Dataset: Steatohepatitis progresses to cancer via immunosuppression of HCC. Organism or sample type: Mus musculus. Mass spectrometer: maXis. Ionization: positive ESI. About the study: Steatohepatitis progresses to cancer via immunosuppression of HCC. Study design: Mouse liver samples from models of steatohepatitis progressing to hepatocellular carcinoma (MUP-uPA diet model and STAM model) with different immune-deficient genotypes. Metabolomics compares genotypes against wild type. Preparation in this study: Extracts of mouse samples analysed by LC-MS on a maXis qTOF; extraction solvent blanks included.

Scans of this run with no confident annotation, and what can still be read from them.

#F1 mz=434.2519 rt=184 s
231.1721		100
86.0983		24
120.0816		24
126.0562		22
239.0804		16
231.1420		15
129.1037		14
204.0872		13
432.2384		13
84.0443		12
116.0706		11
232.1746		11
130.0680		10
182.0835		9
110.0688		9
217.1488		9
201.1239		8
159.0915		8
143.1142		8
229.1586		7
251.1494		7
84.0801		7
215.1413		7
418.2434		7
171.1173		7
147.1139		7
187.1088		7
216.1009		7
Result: Ion C19H36N3O8+, likely [M+H]+ of C19H35N3O8; structure open. This scan alone may not settle the call.
Annotated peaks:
- 251.1494 = C11H23O6+ (C8H13N3O2 lost)
- 231.1721 = C11H23N2O3+
- 229.1586 = C16H21O+
- 215.1413 = C10H19N2O3+
- 204.0872 = C8H14NO5+
- 201.1239 = C9H17N2O3+
- 187.1088 = C8H15N2O3+
- 182.0835 = C9H12NO3+
- 171.1173 = C13H15+
- 159.0915 = C10H11N2+
- 147.1139 = C6H15N2O2+
- 129.1037 = C6H13N2O+
- 126.0562 = C6H8NO2+
- 120.0816 = C8H10N+
- 116.0706 = C5H10NO2+
- 84.0801 = C5H10N+
- 84.0443 = C4H6NO+

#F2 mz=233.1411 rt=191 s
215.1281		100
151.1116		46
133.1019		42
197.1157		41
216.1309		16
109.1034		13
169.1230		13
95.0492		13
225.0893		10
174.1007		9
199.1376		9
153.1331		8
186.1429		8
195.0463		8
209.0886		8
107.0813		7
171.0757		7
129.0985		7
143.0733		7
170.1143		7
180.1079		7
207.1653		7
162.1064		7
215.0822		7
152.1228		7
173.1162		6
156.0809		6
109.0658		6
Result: Tentatively 3-hydroxyundecanedioic acid, O=C(O)CCCCCCCC(O)CC(=O)O or a related isomer (C11H20O5, [M+H]+). This scan alone may not settle the call.
Annotated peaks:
- 215.1281 = C11H19O4+ (H2O lost)
- 169.1230 = C10H17O2+ (CH2O2 + H2O lost)
- 151.1116 = C10H15O+ (CH6O4 lost)
- 133.1019 = C10H13+ (CH8O5 lost)
- 109.0658 = C7H9O+ (C4H12O4 lost)
- 95.0492 = C6H7O+ (C5H14O4 lost)
Ranked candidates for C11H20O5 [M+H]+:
- 3-hydroxyundecanedioic acid, O=C(O)CCCCCCCC(O)CC(=O)O, p=41%
- something else, p=59%

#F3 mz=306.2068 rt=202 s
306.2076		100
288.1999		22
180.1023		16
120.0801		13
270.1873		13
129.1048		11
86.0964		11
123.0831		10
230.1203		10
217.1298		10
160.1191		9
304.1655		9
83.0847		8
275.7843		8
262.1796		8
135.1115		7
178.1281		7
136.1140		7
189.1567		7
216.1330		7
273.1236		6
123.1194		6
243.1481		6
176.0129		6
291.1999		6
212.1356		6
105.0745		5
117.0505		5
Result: Ion C18H28NO3+, likely [M+H]+ of C18H27NO3; structure open.

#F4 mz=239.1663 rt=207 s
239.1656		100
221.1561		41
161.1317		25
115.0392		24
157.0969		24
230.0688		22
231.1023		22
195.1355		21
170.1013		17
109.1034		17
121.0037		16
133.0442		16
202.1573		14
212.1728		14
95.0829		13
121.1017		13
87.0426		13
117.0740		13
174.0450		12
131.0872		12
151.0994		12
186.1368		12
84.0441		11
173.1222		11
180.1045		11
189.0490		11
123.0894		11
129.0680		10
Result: Best ion formula, uncertain: C14H23O3+. Some main peaks are unassigned, so the spectrum may be mixed.

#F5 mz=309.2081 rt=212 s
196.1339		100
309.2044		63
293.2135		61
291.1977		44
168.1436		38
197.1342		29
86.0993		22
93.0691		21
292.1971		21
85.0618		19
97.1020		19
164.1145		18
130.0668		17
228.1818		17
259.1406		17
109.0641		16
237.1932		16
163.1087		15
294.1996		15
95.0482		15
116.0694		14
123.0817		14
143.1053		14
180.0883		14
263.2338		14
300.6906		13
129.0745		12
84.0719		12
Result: The ion is C18H29O4+. This scan alone may not settle the call. Some main peaks are unassigned, so the spectrum may be mixed.

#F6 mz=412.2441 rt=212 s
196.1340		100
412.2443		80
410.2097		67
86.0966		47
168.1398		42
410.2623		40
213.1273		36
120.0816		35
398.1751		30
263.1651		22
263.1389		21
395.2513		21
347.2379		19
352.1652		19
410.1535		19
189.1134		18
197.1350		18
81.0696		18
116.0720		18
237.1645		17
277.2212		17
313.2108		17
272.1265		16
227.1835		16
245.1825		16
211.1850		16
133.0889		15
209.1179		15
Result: Low-mass fragments fit 120.0816 C8H10N+, 116.0720 C5H10NO2+, 86.0966 C5H12N+. Possible markers: 120.0816 (phenylalanine immonium), 86.0966 (leucine or isoleucine immonium). No formula scored well. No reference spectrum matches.

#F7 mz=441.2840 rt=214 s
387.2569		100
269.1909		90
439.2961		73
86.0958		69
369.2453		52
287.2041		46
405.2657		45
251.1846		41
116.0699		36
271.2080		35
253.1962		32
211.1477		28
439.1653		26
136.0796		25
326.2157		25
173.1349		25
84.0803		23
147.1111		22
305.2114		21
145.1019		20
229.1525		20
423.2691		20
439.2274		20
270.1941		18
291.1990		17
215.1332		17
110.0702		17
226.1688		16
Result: Losses from the precursor: 2 H2O to 405.2657. Low-mass fragments fit 145.1019 C11H13+, 116.0699 C5H10NO2+, 86.0958 C5H12N+, 84.0803 C5H10N+. Possible markers: 86.0958 (leucine or isoleucine immonium), 84.0803 (lysine or pipecolate immonium). No formula scored well. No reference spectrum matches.

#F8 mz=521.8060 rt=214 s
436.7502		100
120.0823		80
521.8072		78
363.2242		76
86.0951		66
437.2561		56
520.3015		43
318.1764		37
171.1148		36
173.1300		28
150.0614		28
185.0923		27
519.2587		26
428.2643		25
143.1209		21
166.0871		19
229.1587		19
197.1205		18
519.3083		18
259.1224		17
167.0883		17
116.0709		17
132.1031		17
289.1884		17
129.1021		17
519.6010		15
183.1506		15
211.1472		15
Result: Low-mass fragments fit 120.0823 C8H10N+, 116.0709 C5H10NO2+. Possible markers: 120.0823 (phenylalanine immonium). No formula scored well. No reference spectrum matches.

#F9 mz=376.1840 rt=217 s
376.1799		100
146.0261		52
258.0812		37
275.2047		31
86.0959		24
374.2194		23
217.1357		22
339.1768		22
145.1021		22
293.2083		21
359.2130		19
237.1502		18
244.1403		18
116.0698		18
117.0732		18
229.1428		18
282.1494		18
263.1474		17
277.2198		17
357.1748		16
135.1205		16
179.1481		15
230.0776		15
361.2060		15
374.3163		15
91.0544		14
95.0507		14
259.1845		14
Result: Losses from the precursor: C5H8O4 to 244.1403. Low-mass fragments fit 145.1021 C11H13+, 116.0698 C5H10NO2+, 95.0507 C6H7O+, 91.0544 C7H7+, 86.0959 C5H12N+. Possible markers: 91.0544 (benzyl or tropylium), 86.0959 (leucine or isoleucine immonium). No formula scored well. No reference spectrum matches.

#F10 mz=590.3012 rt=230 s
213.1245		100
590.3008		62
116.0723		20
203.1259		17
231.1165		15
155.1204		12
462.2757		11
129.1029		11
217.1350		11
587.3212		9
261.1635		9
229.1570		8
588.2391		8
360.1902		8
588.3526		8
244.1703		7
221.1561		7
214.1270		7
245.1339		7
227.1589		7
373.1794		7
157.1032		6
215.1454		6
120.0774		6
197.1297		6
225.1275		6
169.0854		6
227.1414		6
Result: Ion C29H44N5O6S+, likely [M+H]+ of C29H43N5O6S; structure open. This scan alone may not settle the call.
Annotated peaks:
- 590.3008 = C29H44N5O6S+ precursor
- 244.1703 = C16H22NO+
- 229.1570 = C11H21N2O3+
- 227.1589 = C12H23N2S+
- 227.1414 = C11H19N2O3+
- 217.1350 = C13H17N2O+
- 215.1454 = C15H19O+
- 213.1245 = C10H17N2O3+
- 197.1297 = C10H17N2O2+
- 157.1032 = C12H13+
- 129.1029 = C6H13N2O+
- 120.0774 = C3H10N3O2+
- 116.0723 = C5H10NO2+
Ranked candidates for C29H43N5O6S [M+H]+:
- CSCCC(NC(=O)C(N)C(C)C)C(=O)NC(Cc1ccccc1)C(=O)N1CCCC1C(=O)N1CCCC1C(=O)O (in silico), p=16%
- something else, p=84%

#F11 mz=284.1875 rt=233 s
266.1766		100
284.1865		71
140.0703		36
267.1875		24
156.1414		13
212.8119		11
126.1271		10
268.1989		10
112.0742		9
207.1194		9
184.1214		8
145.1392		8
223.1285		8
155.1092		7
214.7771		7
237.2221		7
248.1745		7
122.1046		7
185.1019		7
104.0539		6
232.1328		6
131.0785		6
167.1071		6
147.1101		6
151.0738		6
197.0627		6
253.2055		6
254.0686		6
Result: Best ion formula, uncertain: C15H26NO4+.
Annotated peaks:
- 284.1865 = C15H26NO4+ precursor
- 266.1766 = C15H24NO3+ (H2O lost)
- 232.1328 = C14H18NO2+ (CH8O2 lost)
- 167.1071 = C10H15O2+ (C5H11NO2 lost)
- 140.0703 = C7H10NO2+ (C8H16O2 lost)
- 126.1271 = C8H16N+ (C7H10O4 lost)

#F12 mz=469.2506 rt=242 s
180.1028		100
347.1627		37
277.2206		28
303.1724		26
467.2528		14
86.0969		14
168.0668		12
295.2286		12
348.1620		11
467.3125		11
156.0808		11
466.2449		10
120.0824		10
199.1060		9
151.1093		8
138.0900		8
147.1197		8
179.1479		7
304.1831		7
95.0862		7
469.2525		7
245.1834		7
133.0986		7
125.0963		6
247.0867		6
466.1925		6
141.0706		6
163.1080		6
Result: Low-mass fragments fit 141.0706 C11H9+, 120.0824 C8H10N+, 95.0862 C7H11+, 86.0969 C5H12N+. No formula scored well. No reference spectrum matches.

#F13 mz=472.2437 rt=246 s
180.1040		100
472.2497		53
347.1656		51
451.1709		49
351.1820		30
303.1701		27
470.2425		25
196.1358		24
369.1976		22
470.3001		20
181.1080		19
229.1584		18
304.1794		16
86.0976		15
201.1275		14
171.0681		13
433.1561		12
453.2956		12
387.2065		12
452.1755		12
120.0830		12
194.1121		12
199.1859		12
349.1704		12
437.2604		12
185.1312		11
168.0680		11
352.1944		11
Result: Low-mass fragments fit 86.0976 C5H12N+. No formula scored well. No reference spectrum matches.

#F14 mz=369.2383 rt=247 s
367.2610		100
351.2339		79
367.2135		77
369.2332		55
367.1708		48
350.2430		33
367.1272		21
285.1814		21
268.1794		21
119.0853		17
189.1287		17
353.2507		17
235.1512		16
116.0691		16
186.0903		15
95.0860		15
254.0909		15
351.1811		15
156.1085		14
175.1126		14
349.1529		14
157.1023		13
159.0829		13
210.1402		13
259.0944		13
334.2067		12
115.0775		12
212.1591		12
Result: Low-mass fragments fit 157.1023 C12H13+, 95.0860 C7H11+. No formula scored well. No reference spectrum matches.

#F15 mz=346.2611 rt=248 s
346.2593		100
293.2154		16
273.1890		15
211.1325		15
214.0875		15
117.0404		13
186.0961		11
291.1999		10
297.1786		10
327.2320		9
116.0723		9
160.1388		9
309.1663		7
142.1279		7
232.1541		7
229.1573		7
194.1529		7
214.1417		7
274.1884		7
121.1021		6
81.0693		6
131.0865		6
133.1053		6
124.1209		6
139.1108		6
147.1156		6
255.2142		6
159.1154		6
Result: Best ion formula, uncertain: C18H36NO5+. This spectrum alone may not be enough to confirm it.

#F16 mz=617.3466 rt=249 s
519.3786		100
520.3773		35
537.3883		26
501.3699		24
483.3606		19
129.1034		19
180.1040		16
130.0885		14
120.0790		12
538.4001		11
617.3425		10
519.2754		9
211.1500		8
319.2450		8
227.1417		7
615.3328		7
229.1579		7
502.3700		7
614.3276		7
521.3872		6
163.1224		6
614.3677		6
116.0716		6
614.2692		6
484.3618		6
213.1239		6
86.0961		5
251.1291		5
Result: The ion is C30H53N2O9S+. This scan alone may not settle the call.

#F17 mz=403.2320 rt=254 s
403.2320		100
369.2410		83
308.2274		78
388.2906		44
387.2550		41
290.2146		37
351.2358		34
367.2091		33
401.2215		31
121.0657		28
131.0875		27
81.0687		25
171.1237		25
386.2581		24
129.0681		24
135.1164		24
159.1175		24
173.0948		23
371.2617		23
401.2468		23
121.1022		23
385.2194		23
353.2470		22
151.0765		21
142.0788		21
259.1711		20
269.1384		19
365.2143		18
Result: Best ion formula, uncertain: C18H36NaO8+. Another ion of the same compound would help confirm this.

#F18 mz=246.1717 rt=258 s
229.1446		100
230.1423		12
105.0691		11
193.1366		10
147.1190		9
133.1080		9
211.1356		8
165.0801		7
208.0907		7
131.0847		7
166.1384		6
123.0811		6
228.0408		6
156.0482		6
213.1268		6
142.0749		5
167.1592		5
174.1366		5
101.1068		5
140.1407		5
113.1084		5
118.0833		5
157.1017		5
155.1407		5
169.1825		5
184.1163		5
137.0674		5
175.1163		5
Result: Best ion formula, uncertain: C12H24NO4+.
Annotated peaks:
- 229.1446 = C12H21O4+ (NH3 lost)
- 211.1356 = C12H19O3+ (H2O + NH3 lost)
- 157.1017 = C12H13+ (H11NO4 lost)
- 123.0811 = C8H11O+ (C4H13NO3 lost)
- 105.0691 = C8H9+ (C4H15NO4 lost)

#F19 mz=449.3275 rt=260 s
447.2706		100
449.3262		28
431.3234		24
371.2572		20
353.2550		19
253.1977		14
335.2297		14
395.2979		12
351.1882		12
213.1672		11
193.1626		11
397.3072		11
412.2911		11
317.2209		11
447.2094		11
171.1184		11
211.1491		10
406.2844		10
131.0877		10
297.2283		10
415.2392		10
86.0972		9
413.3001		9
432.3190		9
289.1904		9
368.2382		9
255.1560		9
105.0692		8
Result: Best ion formula, uncertain: C27H45O5+. Some main peaks are unassigned, so the spectrum may be mixed.
